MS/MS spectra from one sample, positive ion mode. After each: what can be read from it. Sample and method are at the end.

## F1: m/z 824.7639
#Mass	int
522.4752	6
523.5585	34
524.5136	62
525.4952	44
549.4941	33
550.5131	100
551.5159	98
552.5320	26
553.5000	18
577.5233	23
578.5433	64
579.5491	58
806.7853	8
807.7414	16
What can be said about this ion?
Best ion formula, uncertain: C51H100NO6+. The selected precursor is its M+2 isotope peak. Observed at 27.8 min.

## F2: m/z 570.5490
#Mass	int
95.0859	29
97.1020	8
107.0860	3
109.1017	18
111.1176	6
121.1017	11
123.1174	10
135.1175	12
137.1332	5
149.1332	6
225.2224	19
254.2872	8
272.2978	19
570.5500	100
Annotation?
Fragments with one fitting formula: 149.1332 C11H17+, 137.1332 C10H17+, 135.1175 C10H15+, 123.1174 C9H15+, 121.1017 C9H13+, 111.1176 C8H15+, 109.1017 C8H13+, 107.0860 C8H11+, 97.1020 C7H13+, 95.0859 C7H11+. Observed at 27.8 min.

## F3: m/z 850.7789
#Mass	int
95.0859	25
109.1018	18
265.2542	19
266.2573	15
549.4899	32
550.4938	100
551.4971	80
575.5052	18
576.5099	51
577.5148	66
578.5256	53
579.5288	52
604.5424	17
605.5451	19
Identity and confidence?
Best ion formula, uncertain: C53H102NO6+. The selected precursor is its M+2 isotope peak. Observed at 27.8 min.

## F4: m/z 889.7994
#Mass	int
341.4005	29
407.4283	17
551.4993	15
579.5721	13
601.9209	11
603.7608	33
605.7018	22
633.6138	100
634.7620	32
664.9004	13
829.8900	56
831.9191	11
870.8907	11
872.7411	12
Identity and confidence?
Ion formula C55H105N2O6+; adduct and structure open. Another ion of the same compound would help confirm this. Observed at 27.8 min.

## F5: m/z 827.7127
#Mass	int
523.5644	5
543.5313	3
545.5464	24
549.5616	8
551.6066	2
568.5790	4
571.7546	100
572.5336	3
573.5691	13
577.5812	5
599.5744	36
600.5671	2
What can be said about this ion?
Ion formula C51H96NaO6+; adduct and structure open. A better scan would help confirm this. Some main peaks are unassigned, so the spectrum may be mixed. Observed at 27.8 min.

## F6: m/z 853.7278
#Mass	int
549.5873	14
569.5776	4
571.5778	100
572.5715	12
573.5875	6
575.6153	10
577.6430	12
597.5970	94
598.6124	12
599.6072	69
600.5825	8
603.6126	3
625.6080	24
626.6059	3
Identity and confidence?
Ion formula C53H98NaO6+; adduct and structure open. A better scan would help confirm this. Observed at 27.8 min.

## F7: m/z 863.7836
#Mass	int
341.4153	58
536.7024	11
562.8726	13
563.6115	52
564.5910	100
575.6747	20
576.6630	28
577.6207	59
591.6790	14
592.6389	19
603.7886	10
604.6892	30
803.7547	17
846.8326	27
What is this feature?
Best ion formula, uncertain: C53H103N2O6+. Another ion of the same compound would help confirm this. Observed at 27.8 min.

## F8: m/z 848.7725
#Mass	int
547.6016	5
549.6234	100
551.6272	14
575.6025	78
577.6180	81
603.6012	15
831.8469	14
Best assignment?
Ion formula C53H102NO6+; adduct and structure open. A better scan would help confirm this. Observed at 27.9 min.

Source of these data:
Organism or sample type: Homo sapiens
Instrument: LTQ Orbitrap Velos
Time: 48 h
Treatment: viral protein NSP7 plasmid
Material: cells
Strain: HEK293T
Project: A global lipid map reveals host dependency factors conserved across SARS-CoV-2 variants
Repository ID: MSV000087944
